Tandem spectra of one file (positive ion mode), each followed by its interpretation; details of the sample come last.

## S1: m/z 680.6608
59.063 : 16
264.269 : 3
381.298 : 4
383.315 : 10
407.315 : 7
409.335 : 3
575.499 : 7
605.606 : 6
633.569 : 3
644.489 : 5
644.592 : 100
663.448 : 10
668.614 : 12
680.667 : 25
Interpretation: Reads as inorganic or metal-containing ion. This scan alone may not settle the call. RT = 8.5 min

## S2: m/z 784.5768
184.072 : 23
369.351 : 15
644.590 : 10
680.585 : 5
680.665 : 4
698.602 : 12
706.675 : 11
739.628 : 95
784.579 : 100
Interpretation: Tentative composition C44H83NO8P+. RT = 8.5 min

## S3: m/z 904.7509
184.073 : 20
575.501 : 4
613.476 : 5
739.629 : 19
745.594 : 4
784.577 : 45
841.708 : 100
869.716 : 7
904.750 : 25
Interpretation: Tentative composition C55H102NO8+. This scan alone may not settle the call. RT = 8.5 min

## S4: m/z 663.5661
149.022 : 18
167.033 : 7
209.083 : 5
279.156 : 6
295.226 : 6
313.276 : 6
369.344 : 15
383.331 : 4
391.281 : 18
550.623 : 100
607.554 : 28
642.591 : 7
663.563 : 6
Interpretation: Tentative composition C45H75O3+. This scan alone may not settle the call. Much of the strong signal is not assigned to this ion. RT = 8.6 min

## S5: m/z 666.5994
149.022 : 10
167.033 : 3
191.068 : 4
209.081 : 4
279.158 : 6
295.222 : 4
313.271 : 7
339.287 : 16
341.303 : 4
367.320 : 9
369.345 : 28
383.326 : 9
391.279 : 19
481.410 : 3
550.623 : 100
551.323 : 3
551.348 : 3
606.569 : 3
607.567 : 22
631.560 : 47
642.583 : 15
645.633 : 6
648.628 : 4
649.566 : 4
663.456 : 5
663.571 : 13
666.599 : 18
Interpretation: Tentative composition C41H80NO5+. RT = 8.6 min

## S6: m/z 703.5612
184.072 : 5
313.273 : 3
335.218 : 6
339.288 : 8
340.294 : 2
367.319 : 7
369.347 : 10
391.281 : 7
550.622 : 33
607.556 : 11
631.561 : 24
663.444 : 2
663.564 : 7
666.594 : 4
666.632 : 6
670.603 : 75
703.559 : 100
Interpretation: Tentative composition C45H76NaO4+. This ion alone may not settle the call. RT = 8.6 min

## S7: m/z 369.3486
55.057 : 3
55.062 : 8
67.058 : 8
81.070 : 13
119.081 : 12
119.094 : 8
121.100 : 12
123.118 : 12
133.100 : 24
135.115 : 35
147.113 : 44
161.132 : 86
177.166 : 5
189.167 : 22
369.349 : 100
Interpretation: Tentative composition C27H45+. RT = 8.6 min

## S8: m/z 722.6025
147.117 : 4 <C11H15+>
149.023 : 20 <C8H5O3+>
161.132 : 4 <C12H17+>
167.033 : 3
215.178 : 3
279.153 : 3
301.216 : 4
319.224 : 5 <C20H31O3+>
369.350 : 100 <C27H45+>
391.285 : 14 <C24H39O4+>
436.339 : 19 <C26H46NO4+>
687.567 : 4 <C47H75O3+>
722.604 : 30 <precursor>
Interpretation: C47H80NO4+; most likely C47H76O4 as [M+NH4]+. No structure assigned. This scan alone may not settle the call. RT = 8.6 min

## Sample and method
Organism or sample type: Homo sapiens
Run details: material: plasma
Project: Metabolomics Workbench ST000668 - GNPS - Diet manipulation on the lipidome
